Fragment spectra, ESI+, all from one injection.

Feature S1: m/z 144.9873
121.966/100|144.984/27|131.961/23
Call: Reads as inorganic or metal-containing ion. This scan alone may not settle the call. Estimated probability 0.52. Eluted at 617 s.

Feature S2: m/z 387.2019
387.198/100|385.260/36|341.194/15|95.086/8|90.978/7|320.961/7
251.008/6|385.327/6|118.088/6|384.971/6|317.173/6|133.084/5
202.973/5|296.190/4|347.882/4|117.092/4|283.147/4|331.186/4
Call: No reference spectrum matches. Formula: undetermined. Mass differences fit CH2O2 to 341.194. Small ions: 95.086 C7H11+. Eluted at 624 s.

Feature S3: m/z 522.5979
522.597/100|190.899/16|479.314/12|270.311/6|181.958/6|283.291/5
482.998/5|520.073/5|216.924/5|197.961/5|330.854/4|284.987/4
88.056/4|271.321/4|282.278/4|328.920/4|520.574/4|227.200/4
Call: Best ion formula, uncertain: C36H76N+. Eluted at 608 s.

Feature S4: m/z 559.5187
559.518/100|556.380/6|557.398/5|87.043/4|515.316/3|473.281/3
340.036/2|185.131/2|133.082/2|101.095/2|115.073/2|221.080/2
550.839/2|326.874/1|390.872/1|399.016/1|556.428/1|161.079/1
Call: Best ion formula, uncertain: C34H68N2NaO2+. Another ion of the same compound would help confirm this. Eluted at 623 s.

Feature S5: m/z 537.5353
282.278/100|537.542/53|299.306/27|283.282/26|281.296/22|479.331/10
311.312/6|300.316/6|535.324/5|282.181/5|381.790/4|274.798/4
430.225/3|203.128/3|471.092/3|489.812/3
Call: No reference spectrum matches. Ranked ion formulas (unconfirmed): C34H69N2O2+ (score 0.26, explains 35%). Eluted at 623 s.

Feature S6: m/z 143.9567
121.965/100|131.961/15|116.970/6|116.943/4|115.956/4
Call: Reads as inorganic or metal-containing ion. Estimated probability 0.80. Eluted at 615 s.

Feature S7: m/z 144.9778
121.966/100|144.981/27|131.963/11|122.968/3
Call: Reads as inorganic or metal-containing ion. Estimated probability 0.80. Eluted at 606 s.

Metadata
Organism or sample type: Homo sapiens
Mass spectrometer: maXis impact HD
Extract: 90% ethanol-water
Material: stool (fecal swab)
Method: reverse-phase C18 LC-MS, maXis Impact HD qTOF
Project: American Gut Phase 1 - Metabolomics
Keywords: human, stool, fecal, metabolome
Accession: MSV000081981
